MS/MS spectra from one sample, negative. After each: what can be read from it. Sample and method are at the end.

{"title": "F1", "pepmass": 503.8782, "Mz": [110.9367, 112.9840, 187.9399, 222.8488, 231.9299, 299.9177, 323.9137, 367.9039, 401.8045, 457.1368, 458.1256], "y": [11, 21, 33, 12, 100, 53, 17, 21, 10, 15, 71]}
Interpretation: Likely inorganic or metal-containing ion. Eluted at 20.3 min. Collision energy 25.

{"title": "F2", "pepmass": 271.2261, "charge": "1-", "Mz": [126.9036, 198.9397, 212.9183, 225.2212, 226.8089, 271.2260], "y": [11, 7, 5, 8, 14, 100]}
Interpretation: Ion formula probably C16H31O3-. This scan alone may not settle the call. Eluted at 20.3 min. Collision energy 25.

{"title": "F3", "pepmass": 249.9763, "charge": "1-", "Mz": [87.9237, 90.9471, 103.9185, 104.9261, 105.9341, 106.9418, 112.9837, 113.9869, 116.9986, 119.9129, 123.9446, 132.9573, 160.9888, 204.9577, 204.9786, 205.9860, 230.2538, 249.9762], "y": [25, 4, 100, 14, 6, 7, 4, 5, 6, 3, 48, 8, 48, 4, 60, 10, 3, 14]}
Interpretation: Likely inorganic or metal-containing ion. Eluted at 20.3 min. Collision energy 25.

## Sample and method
Sample origin: Mus musculus
Instrument: Thermo Q Exactive Plus Orbitrap
Method: negative mode, reversed phase C18
Time: 16 weeks
Material: liver
Genotype: LBP overexpression knock-in (LBP KI/KI)
Treatment: high-fat diet
Sample: chromatography: Reversed phase; ACQUITY UPLC CSH C18 (100 x 2.1mm,1.7um)
Study: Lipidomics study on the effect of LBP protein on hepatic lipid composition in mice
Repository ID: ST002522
